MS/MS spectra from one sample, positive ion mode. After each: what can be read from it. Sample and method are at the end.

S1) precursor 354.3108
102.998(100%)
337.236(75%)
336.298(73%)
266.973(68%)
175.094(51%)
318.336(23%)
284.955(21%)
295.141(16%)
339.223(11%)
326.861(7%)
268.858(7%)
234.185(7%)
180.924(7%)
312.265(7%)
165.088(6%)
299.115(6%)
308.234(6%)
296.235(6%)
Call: Reads as siloxane background ion. A better scan would help confirm this. (p = 0.93). tR 827 s.

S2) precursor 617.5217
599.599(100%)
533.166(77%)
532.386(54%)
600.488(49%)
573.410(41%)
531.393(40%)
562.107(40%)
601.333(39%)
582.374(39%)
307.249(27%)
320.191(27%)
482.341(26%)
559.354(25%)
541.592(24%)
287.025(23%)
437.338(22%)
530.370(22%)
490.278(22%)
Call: Best ion formula, uncertain: C36H70N2NaO4+. This ion alone may not settle the call. Much of the strong signal is not assigned to this ion. tR 829 s.

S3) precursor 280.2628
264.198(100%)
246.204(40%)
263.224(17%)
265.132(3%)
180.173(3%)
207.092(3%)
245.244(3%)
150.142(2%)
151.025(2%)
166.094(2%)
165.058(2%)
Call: Best ion formula, uncertain: C18H34NO+. Much of the strong signal is not assigned to this ion. tR 833 s.

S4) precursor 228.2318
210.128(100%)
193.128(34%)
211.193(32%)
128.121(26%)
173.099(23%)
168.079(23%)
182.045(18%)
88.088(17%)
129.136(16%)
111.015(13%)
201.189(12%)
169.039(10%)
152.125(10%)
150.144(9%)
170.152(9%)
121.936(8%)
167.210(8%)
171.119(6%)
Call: Best ion formula, uncertain: C14H30NO+. tR 838 s.

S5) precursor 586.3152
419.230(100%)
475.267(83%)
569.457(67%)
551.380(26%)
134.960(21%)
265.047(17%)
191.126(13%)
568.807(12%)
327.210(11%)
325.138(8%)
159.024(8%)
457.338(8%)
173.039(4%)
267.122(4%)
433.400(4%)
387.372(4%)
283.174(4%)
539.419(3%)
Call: Composition C36H44NO6+; not identified further. A better scan would help confirm this. tR 840 s.

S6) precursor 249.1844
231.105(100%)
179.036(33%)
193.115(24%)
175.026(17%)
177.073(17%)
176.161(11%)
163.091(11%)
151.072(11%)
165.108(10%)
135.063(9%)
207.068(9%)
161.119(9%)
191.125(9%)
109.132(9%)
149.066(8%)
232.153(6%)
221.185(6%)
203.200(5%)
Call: Composition C16H25O2+; not identified further. A better scan would help confirm this. Much of the strong signal is not assigned to this ion. tR 844 s.

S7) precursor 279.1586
149.023(100%) = C8H5O3+
261.221(2%)
95.085(2%)
Call: Likely formula C16H22O4 ([M+H]+, ion C16H23O4+). (p = 0.99). tR 848 s.
Possible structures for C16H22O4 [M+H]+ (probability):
- Dibutyl phthalate, CCCCOC(=O)c1ccccc1C(=O)OCCCC: 30%
- Diisobutyl phthalate, CC(C)COC(=O)c1ccccc1C(=O)OCC(C)C: 7%
- MEHP, CCCCC(CC)COC(=O)c1ccccc1C(=O)O: 5%
- something else: 58%

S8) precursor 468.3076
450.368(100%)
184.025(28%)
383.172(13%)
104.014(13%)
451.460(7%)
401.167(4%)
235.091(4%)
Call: Best ion formula, uncertain: C22H47NO7P+. A better scan would help confirm this. Much of the strong signal is not assigned to this ion. tR 850 s.

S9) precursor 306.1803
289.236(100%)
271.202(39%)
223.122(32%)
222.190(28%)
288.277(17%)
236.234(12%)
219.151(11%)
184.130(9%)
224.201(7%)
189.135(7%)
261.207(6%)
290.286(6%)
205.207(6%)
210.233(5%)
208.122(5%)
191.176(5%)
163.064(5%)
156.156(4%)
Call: Best ion formula, uncertain: C16H24N3O3+. A better scan would help confirm this. tR 852 s.

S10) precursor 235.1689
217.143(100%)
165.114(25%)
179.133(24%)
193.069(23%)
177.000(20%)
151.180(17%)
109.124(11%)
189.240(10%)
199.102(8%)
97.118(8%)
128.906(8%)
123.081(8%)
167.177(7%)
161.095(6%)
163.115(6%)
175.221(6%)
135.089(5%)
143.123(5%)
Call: Best ion formula, uncertain: C15H23O2+. A better scan would help confirm this. Much of the strong signal is not assigned to this ion. tR 855 s.

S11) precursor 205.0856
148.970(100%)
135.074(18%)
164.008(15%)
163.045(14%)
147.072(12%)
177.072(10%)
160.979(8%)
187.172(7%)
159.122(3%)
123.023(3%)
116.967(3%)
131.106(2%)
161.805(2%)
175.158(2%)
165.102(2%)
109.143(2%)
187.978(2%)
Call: Best ion formula, uncertain: C12H13O3+. A better scan would help confirm this. Much of the strong signal is not assigned to this ion. tR 857 s.

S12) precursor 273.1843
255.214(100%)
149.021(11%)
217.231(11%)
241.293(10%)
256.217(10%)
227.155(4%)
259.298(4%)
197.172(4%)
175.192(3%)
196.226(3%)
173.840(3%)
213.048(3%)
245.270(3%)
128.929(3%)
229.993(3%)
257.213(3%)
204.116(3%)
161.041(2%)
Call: Best ion formula, uncertain: C18H25O2+. A better scan would help confirm this. Much of the strong signal is not assigned to this ion. tR 863 s.

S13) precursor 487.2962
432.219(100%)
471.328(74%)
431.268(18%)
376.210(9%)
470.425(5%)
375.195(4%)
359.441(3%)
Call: Composition C29H44O4P+; not identified further. A better scan would help confirm this. Much of the strong signal is not assigned to this ion. tR 864 s.

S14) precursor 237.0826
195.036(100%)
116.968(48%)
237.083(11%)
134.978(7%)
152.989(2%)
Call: Probably not a sample metabolite as such: calcium adduct ion, CaC8H21O3S+. (p = 0.93). tR 871 s.

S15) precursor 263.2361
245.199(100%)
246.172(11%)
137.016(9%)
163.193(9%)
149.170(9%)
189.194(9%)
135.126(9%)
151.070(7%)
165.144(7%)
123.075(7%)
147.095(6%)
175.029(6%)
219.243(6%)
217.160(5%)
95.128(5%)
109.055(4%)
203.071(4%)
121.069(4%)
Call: Composition C18H31O+; not identified further. A better scan would help confirm this. Much of the strong signal is not assigned to this ion. tR 877 s.

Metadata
Organism or sample type: Homo sapiens
Acquired on: LTQ Orbitrap Velos
Treatment: MERS-CoV delta35 mutant infection
Method: lipidomics, positive mode
Material: Calu-3 2B4 cells
Time: 3 hours
Dataset: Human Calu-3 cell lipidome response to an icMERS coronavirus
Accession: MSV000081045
